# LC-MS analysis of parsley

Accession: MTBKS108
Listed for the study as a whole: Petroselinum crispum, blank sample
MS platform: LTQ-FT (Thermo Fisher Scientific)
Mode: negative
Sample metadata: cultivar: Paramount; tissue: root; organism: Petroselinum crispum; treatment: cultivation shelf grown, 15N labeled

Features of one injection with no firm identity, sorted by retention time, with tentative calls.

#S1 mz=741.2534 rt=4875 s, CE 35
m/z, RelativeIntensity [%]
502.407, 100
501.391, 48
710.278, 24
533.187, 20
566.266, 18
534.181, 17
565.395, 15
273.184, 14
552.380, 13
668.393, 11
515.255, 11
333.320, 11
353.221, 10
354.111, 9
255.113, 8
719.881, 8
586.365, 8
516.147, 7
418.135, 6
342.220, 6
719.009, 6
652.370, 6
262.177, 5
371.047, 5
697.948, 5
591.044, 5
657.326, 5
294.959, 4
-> Ion formula probably C38H41N6O6S2-. This scan alone may not settle the call. Some main peaks are unassigned, so the spectrum may be mixed.

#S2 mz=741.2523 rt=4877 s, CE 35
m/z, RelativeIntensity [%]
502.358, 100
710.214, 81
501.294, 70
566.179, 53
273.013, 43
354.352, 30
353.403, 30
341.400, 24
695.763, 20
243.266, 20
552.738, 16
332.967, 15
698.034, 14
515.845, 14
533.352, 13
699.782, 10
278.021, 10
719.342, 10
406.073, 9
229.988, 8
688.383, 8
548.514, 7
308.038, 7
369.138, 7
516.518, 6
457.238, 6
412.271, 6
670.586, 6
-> Ion formula probably C38H41N6O6S2-. This scan alone may not settle the call.

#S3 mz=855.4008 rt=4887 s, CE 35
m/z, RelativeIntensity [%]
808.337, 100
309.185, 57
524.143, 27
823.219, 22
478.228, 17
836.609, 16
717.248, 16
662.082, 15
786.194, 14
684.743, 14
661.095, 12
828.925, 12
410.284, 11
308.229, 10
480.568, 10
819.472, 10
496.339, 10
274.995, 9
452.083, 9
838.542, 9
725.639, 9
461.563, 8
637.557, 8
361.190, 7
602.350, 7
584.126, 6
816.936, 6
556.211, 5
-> Ion formula probably C42H63O18-. Some main peaks are unassigned, so the spectrum may be mixed.

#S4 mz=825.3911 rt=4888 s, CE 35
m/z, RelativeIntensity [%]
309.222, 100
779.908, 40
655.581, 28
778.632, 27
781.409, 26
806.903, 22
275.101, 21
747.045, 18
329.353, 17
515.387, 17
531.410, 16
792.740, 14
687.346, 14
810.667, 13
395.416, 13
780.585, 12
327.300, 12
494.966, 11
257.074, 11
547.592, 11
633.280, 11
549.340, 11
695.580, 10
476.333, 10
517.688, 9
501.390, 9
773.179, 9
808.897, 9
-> Ion formula probably C41H61O17-. Some main peaks are unassigned, so the spectrum may be mixed.

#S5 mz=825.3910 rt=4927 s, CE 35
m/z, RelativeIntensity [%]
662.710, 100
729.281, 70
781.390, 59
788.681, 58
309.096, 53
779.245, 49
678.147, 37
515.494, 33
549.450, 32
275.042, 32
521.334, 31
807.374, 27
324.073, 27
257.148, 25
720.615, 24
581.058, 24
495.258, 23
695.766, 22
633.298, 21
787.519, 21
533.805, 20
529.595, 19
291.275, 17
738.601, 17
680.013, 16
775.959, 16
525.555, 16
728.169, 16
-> Ion formula probably C41H61O17-. Some main peaks are unassigned, so the spectrum may be mixed.

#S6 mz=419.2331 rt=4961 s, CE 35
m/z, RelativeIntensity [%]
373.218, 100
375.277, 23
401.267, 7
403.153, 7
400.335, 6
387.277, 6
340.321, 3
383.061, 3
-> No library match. Tentative formulas, best first: C26H31N2O3- 0.15.

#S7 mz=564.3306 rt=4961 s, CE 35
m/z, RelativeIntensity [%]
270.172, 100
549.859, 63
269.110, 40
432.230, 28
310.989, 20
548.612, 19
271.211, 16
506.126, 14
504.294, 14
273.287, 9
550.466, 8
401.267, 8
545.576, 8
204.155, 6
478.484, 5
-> The ion is C27H51NO9P-. This scan alone may not settle the call. (p = 0.91) The spectrum may be mixed.
Peak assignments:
- m/z 270.172 C14H24NO4-
- m/z 401.267 C18H42O7P-
- m/z 432.230 C24H35NO4P-

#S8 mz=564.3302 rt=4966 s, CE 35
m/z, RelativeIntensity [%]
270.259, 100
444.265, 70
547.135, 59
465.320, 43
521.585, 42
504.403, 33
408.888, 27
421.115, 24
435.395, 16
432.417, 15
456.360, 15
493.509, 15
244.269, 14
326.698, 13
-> The ion is C27H51NO9P-. This scan alone may not settle the call. Some main peaks are unassigned, so the spectrum may be mixed.
